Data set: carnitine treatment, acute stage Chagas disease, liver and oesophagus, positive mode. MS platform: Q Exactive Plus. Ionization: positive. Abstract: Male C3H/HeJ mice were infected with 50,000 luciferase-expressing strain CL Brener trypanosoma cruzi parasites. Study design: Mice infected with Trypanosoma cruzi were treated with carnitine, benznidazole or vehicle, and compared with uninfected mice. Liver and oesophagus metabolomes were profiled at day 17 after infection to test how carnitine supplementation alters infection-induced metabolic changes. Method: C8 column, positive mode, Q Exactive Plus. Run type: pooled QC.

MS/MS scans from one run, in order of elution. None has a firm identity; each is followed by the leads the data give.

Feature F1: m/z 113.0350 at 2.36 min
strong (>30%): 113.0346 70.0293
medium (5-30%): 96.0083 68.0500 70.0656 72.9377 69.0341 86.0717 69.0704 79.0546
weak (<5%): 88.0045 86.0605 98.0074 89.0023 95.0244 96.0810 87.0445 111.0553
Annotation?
Main product ions: 96.0083 C4H2NO2+, 95.0244 C4H3N2O+, 70.0293 C3H4NO+. [M+H]+ of C4H4N2O2; best candidate, uncertain: Uracil, O=c1cc[nH]c(=O)[nH]1.

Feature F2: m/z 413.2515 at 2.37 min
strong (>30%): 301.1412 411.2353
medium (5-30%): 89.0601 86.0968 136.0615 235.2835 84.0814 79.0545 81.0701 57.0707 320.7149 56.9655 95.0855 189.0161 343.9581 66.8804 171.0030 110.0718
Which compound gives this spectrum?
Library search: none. Formula: undetermined. By mass alone: 89.0601 C4H9O2+, 86.0968 C5H12N+, 84.0814 C5H10N+.

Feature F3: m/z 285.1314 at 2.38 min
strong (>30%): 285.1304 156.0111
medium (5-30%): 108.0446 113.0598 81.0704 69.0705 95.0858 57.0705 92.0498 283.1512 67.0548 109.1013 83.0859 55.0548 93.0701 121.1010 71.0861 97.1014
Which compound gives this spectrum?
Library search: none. Formula: undetermined. By mass alone: 113.0598 C6H9O2+, 108.0446 C6H6NO+, 81.0704 C6H9+.

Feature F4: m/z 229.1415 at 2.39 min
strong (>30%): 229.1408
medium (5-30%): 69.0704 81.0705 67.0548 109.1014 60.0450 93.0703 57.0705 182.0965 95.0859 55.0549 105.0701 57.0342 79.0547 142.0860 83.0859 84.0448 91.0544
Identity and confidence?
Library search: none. Formula: undetermined. By mass alone: 57.0705 C4H9+.

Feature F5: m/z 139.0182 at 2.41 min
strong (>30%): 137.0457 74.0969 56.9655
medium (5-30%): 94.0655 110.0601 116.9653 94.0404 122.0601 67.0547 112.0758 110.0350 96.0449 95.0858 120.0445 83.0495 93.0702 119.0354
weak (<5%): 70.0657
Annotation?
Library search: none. Formula: undetermined.

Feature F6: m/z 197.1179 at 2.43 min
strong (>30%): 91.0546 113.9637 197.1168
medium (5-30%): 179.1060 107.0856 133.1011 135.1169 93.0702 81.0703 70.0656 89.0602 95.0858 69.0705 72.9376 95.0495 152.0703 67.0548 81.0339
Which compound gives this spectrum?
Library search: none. Formula: undetermined. Neutral losses: CH2O2 + H2O to 133.1011. By mass alone: 133.1011 C10H13+, 107.0856 C8H11+, 91.0546 C7H7+.

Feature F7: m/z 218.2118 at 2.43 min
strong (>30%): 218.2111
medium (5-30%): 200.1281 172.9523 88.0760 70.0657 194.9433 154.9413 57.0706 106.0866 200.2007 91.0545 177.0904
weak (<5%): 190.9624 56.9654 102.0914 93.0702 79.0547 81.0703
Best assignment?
Ion formula probably C12H28NO2+. This scan alone may not settle the call.

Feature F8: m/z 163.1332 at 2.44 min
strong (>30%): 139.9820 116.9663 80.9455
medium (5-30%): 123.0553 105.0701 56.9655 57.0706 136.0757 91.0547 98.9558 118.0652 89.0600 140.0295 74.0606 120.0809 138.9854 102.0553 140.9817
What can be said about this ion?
Ion formula probably C8H19O3+. This scan alone may not settle the call. Much of the strong signal is not assigned to this ion.

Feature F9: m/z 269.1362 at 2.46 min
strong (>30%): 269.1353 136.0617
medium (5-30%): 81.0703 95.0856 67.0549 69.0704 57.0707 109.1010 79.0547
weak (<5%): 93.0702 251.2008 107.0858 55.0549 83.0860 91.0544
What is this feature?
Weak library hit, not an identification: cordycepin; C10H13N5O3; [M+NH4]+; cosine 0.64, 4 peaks. Formula: undetermined. By mass alone: 136.0617 C5H6N5+, 95.0856 C7H11+, 81.0703 C6H9+.

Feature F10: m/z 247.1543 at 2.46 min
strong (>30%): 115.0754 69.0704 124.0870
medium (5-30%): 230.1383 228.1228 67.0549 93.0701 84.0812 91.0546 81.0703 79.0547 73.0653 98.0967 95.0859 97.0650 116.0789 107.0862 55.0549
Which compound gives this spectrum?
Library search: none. Formula: undetermined. By mass alone: 124.0870 C6H10N3+, 115.0754 C6H11O2+, 69.0704 C5H9+.

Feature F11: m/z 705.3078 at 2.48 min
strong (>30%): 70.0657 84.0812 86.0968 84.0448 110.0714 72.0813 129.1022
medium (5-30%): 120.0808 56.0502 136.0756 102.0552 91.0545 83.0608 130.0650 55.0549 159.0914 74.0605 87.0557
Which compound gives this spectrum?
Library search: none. Formula: undetermined. By mass alone: 86.0968 C5H12N+, 84.0812 C5H10N+, 70.0657 C4H8N+.

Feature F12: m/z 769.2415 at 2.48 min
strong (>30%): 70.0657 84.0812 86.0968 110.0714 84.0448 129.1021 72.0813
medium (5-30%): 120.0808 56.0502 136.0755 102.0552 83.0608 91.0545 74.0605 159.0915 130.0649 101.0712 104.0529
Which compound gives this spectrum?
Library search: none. Formula: undetermined. By mass alone: 86.0968 C5H12N+, 84.0812 C5H10N+, 70.0657 C4H8N+.

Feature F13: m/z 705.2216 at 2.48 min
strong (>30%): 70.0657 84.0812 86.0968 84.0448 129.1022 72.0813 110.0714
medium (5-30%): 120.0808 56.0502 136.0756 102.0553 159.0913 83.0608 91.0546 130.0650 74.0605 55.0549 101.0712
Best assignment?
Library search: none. Formula: undetermined. By mass alone: 86.0968 C5H12N+, 84.0812 C5H10N+, 70.0657 C4H8N+.

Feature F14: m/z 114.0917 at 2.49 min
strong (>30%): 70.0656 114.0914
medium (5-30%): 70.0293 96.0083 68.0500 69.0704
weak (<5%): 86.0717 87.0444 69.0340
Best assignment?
C6H12NO+; most likely C6H11NO as [M+H]+. No structure assigned. (p = 0.80)

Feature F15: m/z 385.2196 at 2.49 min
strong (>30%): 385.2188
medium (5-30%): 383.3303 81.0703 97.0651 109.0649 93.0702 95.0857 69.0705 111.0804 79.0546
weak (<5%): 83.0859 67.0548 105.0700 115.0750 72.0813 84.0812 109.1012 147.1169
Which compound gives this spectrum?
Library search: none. Formula: undetermined. By mass alone: 109.0649 C7H9O+, 97.0651 C6H9O+, 81.0703 C6H9+.
